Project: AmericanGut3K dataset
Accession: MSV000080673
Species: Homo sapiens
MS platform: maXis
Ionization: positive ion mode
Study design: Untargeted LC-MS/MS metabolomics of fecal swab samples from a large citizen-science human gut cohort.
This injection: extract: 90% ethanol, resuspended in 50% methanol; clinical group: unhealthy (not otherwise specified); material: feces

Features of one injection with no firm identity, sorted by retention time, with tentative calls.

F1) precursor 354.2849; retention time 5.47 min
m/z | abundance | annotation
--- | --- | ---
87.0430 | 6 | C4H7O2+
101.0951 | 4 | C6H13O+
103.0743 | 100 | C5H11O2+
104.0776 | 5 | 
119.0693 | 7 | C5H11O3+
163.1324 | 7 | C8H19O3+
175.1322 | 56 | C9H19O3+
176.1351 | 5 | 
354.2846 | 17 | C17H40NO6+ (precursor)
Call: [M+NH4]+ of C17H36O6; best candidate, uncertain: CCCCOCCOCCOCOCCOCCOCCCC. Class: Organooxygen compounds. Confidence 0.52.
Candidates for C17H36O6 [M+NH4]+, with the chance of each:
  CCCCOCCOCCOCOCCOCCOCCCC: 0.52
  CC(C)COCCOCCOCOCCOCCOCC(C)C: 0.08
  something else: 0.40

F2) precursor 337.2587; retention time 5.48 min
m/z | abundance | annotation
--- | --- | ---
87.0429 | 7 | C4H7O2+
101.0951 | 12 | C6H13O+
103.0745 | 100 | C5H11O2+
104.0779 | 5 | 
119.0694 | 10 | C5H11O3+
175.1326 | 15 | C9H19O3+
Call: Ion C17H37O6+, likely [M+H]+ of C17H36O6; structure open. Class: Organooxygen compounds. Confidence 0.83.
Candidates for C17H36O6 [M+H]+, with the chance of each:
  CCCCOCCOCCOCOCCOCCOCCCC: 0.47
  CC(C)COCCOCCOCOCCOCCOCC(C)C: 0.12
  something else: 0.41

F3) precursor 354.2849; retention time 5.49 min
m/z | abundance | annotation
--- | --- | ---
87.0429 | 6 | C4H7O2+
101.0954 | 5 | C6H13O+
103.0744 | 100 | C5H11O2+
104.0780 | 5 | 
119.0692 | 8 | C5H11O3+
163.1325 | 7 | C8H19O3+
175.1322 | 55 | C9H19O3+
176.1355 | 5 | 
354.2852 | 15 | C17H40NO6+ (precursor)
Call: [M+NH4]+ of C17H36O6; best candidate, uncertain: CCCCOCCOCCOCOCCOCCOCCCC. Confidence 0.60.
Candidates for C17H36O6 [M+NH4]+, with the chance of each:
  CCCCOCCOCCOCOCCOCCOCCCC: 0.60
  something else: 0.40

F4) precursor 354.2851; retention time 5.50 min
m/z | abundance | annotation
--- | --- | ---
87.0431 | 5 | C4H7O2+
101.0952 | 5 | C6H13O+
103.0744 | 100 | C5H11O2+
104.0777 | 5 | 
119.0695 | 8 | C5H11O3+
163.1322 | 6 | C8H19O3+
175.1323 | 57 | C9H19O3+
176.1355 | 5 | 
354.2853 | 16 | C17H40NO6+ (precursor)
Call: [M+NH4]+ of C17H36O6; best candidate, uncertain: CCCCOCCOCCOCOCCOCCOCCCC. Class: Organooxygen compounds. Confidence 0.52.
Candidates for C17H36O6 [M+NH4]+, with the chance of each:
  CCCCOCCOCCOCOCCOCCOCCCC: 0.52
  CC(C)COCCOCCOCOCCOCCOCC(C)C: 0.08
  something else: 0.40

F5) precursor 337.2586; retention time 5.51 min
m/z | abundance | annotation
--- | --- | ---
87.0435 | 10 | C4H7O2+
101.0950 | 13 | C6H13O+
103.0745 | 100 | C5H11O2+
104.0773 | 3 | 
119.0694 | 11 | C5H11O3+
175.1326 | 21 | C9H19O3+
176.1353 | 3 | 
Call: Ion C17H37O6+, likely [M+H]+ of C17H36O6; structure open. Class: Organooxygen compounds. Confidence 0.83.
Candidates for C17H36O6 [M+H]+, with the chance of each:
  CCCCOCCOCCOCOCCOCCOCCCC: 0.47
  CC(C)COCCOCCOCOCCOCCOCC(C)C: 0.12
  something else: 0.41

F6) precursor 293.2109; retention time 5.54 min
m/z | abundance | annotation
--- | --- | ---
93.0688 | 2 | C7H9+
97.1013 | 2 | C7H13+
109.1006 | 2 | C8H13+
121.0635 | 25 | C8H9O+
121.1014 | 3 | C9H13+
122.0693 | 4 | 
135.0771 | 2 | 
138.0914 | 7 | 
139.0912 | 3 | 
149.0962 | 2 | 
151.1101 | 13 | C10H15O+
233.1920 | 2 | 
275.1982 | 4 | C18H27O2+
293.2105 | 100 | C18H29O3+ (precursor)
Call: Ion C18H29O3+, likely [M+H]+ of C18H28O3; structure open. Confidence 0.76.

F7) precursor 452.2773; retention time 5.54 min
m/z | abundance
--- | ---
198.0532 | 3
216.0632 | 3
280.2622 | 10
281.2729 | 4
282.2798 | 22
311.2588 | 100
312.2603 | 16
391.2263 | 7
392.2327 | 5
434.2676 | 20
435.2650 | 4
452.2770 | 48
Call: Ion formula C21H43NO7P+; adduct and structure open. This scan alone may not settle the call.

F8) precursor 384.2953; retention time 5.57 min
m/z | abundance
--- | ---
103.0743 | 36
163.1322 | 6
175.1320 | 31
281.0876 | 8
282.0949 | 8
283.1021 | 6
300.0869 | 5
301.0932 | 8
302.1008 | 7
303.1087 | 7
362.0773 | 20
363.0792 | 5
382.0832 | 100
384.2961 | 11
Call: Ion formula C18H42NO7+; adduct and structure open. This scan alone may not settle the call.

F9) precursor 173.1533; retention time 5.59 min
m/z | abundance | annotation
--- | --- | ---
75.0417 | 4 | 
81.0687 | 4 | C6H9+
83.0487 | 5 | C5H7O+
83.0829 | 5 | 
85.0994 | 6 | 
89.0586 | 38 | 
95.0853 | 8 | C7H11+
103.0744 | 31 | C5H11O2+
117.0904 | 10 | C6H13O2+
131.1062 | 3 | C7H15O2+
135.1164 | 6 | 
137.1320 | 3 | C10H17+
153.1266 | 2 | 
173.1526 | 100 | C10H21O2+ (precursor)
Call: [M+H]+ of C10H20O2; best candidate, uncertain: Capric acid, CCCCCCCCCC(=O)O. Class: Fatty Acyls. Confidence 0.62.
Candidates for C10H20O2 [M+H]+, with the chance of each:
  Capric acid, CCCCCCCCCC(=O)O: 0.62
  something else: 0.38

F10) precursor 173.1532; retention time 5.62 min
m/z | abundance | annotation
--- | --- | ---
75.0427 | 2 | C3H7O2+
81.0684 | 2 | C6H9+
83.0486 | 3 | C5H7O+
83.0850 | 3 | C6H11+
85.1001 | 4 | C6H13+
89.0587 | 25 | 
95.0843 | 3 | C7H11+
97.0639 | 3 | 
101.0591 | 3 | C5H9O2+
103.0747 | 23 | C5H11O2+
117.0903 | 8 | C6H13O2+
135.1152 | 3 | 
153.1260 | 2 | 
173.1531 | 100 | C10H21O2+ (precursor)
Call: [M+H]+ of C10H20O2; best candidate, uncertain: Capric acid, CCCCCCCCCC(=O)O. Class: Fatty Acyls. Confidence 0.62.
Candidates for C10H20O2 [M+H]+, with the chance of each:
  Capric acid, CCCCCCCCCC(=O)O: 0.62
  something else: 0.38

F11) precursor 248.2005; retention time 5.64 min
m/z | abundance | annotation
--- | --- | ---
79.0503 | 1 | 
97.0657 | 1 | 
103.0532 | 2 | C8H7+
105.0695 | 42 | C8H9+
109.1001 | 1 | 
122.0951 | 36 | C8H12N+
124.0866 | 5 | 
127.1131 | 2 | 
144.1341 | 2 | 
201.1668 | 1 | 
231.1813 | 3 | 
248.1999 | 100 | C16H26NO+ (precursor)
Call: Ion formula probably C16H26NO+. Another ion of the same compound would help confirm this. Confidence 0.68.

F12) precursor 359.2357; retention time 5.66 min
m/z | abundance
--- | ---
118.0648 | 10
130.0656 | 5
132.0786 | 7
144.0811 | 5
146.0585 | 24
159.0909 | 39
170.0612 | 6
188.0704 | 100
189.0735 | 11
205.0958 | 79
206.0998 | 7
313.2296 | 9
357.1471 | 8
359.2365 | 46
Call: By mass alone: 159.0909 C10H11N2+, 118.0648 C8H8N+. Commonly read as 159.0909 (tryptophan immonium), though other structures fit. No formula scored well. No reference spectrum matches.

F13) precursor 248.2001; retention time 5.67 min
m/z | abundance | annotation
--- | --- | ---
86.0978 | 5 | 
105.0694 | 21 | C8H9+
106.0725 | 8 | 
109.0982 | 4 | 
122.0960 | 53 | C8H12N+
123.0989 | 4 | 
124.0845 | 15 | 
127.1100 | 6 | 
133.0994 | 5 | C10H13+
171.1154 | 4 | C13H15+
173.1547 | 4 | 
203.1322 | 5 | 
215.1273 | 6 | 
248.2007 | 100 | C16H26NO+ (precursor)
Call: Tentatively N-(2-phenylethyl)octanamide, CCCCCCCC(=O)NCCc1ccccc1 or a related isomer (C16H25NO, [M+H]+). Confidence 0.56.
Candidates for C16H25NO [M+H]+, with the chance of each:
  N-(2-phenylethyl)octanamide, CCCCCCCC(=O)NCCc1ccccc1: 0.31
  N-(2,6-dimethylphenyl)octanamide, CCCCCCCC(=O)Nc1c(C)cccc1C: 0.04
  something else: 0.65

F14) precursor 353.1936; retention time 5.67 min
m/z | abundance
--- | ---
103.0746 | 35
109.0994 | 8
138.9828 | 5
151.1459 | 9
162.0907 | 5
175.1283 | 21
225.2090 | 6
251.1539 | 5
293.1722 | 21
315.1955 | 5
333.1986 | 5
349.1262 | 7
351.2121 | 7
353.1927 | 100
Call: Ion formula probably C17H30NaO6+. This scan alone may not settle the call.

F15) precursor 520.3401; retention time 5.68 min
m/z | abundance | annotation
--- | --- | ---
124.9987 | 5 | C2H6O4P+
184.0730 | 100 | C5H15NO4P+
185.0756 | 5 | 
520.3387 | 38 | 
Call: Likely the lipid LPC 18:2 (C26H50NO7P, [M+H]+). Confidence 0.84.

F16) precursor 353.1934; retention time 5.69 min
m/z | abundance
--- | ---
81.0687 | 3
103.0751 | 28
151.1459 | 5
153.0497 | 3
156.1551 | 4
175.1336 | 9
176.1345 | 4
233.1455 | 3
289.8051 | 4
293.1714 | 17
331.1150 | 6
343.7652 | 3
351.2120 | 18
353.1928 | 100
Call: Ion formula probably C17H30NaO6+.

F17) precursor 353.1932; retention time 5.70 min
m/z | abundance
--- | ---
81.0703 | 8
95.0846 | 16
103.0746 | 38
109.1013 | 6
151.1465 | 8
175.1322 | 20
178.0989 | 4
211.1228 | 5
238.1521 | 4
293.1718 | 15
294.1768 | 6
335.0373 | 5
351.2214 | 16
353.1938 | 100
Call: Neutral losses: C2H4O2 to 293.1718. By mass alone: 151.1465 C11H19+, 103.0746 C5H11O2+, 95.0846 C7H11+. No formula scored well. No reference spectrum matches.

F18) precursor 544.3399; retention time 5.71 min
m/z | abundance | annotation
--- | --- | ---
89.0583 | 3 | 
133.0845 | 4 | 
184.0726 | 53 | C5H15NO4P+
199.1689 | 100 | C12H23O2+
200.1731 | 11 | 
525.3631 | 21 | 
526.3638 | 6 | 
542.3904 | 34 | 
544.3395 | 33 | C28H51NO7P+ (precursor)
Call: A weak lead: LPC 20:4, C28H50NO7P, [M+H]+. Confidence 0.64.

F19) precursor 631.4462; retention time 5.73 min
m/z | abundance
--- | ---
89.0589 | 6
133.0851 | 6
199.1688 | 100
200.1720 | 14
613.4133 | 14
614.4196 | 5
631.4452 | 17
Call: By mass alone: 133.0851 C6H13O3+, 89.0589 C4H9O2+. No formula scored well. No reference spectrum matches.

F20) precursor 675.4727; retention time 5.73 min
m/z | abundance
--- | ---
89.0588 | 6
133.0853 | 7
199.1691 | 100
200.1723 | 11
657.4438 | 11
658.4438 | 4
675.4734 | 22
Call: Ion formula probably C32H68NO13+. What was isolated is the M+1 isotope of that ion. Confidence 0.62.

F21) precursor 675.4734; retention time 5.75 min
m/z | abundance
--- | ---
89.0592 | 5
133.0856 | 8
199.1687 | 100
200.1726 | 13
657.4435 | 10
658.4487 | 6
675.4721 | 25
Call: Ion formula probably C32H68NO13+. What was isolated is the M+1 isotope of that ion. Confidence 0.61.

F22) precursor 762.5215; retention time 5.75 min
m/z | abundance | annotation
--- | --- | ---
89.0585 | 8 | C4H9O2+
133.0849 | 8 | C6H13O3+
177.1103 | 3 | 
199.1685 | 100 | C12H23O2+
200.1709 | 10 | 
745.4980 | 5 | 
762.5212 | 38 | C36H76NO15+ (precursor)
Call: [M+NH4]+ of C36H72O15, probably CCCCCCCCCC(=O)OCCOCCOCCOCCOCCOCCOCCOCCOCCOCCOCCOCCOCCO. Confidence 0.73.
Candidates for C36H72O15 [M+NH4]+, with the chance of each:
  CCCCCCCCCC(=O)OCCOCCOCCOCCOCCOCCOCCOCCOCCOCCOCCOCCOCCO: 0.73
  something else: 0.27

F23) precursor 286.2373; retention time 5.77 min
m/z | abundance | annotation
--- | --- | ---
81.0683 | 4 | 
86.0959 | 38 | C5H12N+
132.1007 | 100 | C6H14NO2+
133.1032 | 12 | 
137.1310 | 4 | 
155.1411 | 7 | 
240.2284 | 4 | 
252.9483 | 3 | 
286.2355 | 11 | C16H32NO3+ (precursor)
Call: Ion C16H32NO3+, likely [M+H]+ of C16H31NO3; structure open. This scan alone may not settle the call. Confidence 0.90.
Candidates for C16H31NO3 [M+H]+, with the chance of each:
  Leu-C10:0, CCCCCCCCCC(=O)NC(CC(C)C)C(=O)O: 0.30
  2-(decanoylamino)hexanoic acid, CCCCCCCCCC(=O)NC(CCCC)C(=O)O: 0.11
  something else: 0.59

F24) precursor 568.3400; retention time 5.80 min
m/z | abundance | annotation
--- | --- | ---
86.0954 | 5 | C5H12N+
104.1064 | 46 | C5H14NO+
124.9990 | 10 | C2H6O4P+
146.9840 | 7 | C4H4O4P+
155.1015 | 3 | 
184.0723 | 83 | C5H15NO4P+
185.0763 | 7 | 
199.1697 | 4 | 
361.2797 | 3 | 
507.2488 | 42 | 
508.2501 | 5 | 
509.2512 | 4 | 
566.3219 | 66 | 
568.3394 | 100 | C30H51NO7P+ (precursor)
Call: Likely the lipid LPC 22:6 (C30H50NO7P, [M+H]+). Confidence 0.84.

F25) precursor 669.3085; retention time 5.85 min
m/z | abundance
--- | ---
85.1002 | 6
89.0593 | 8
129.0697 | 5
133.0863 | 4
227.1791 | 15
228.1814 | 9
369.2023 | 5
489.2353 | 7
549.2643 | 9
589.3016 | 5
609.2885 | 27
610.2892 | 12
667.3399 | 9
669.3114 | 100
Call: By mass alone: 129.0697 C10H9+, 89.0593 C4H9O2+, 85.1002 C6H13+. Commonly read as 89.0593 (polyethylene glycol unit), though other structures fit. No formula scored well. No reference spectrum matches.

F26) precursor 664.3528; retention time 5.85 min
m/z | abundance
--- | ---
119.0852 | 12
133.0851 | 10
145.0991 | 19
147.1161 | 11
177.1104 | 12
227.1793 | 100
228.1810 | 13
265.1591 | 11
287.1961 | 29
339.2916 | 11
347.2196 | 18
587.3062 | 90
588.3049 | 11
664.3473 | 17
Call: Ion formula probably C31H54NO14+. Another ion of the same compound would help confirm this.

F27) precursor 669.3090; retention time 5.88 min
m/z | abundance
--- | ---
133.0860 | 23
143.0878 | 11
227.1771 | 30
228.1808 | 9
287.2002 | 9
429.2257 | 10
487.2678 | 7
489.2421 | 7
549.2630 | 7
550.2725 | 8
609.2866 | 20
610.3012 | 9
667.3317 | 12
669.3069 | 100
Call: Ion formula probably C31H50NaO14+. This scan alone may not settle the call.

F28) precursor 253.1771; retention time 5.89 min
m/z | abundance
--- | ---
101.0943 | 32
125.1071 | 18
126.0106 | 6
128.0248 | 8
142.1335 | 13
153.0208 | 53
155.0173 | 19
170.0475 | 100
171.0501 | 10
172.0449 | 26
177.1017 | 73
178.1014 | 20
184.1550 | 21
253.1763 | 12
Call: Ion formula C13H26NaO3+; adduct and structure open. Another ion of the same compound would help confirm this. Much of the strong signal is not assigned to this ion.

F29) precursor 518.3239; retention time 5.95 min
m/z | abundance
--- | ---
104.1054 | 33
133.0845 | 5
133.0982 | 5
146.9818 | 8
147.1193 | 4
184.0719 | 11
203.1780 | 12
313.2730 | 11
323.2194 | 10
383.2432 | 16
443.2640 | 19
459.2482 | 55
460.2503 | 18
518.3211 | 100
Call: Ion formula probably C24H50NNaO7P+. Another ion of the same compound would help confirm this.
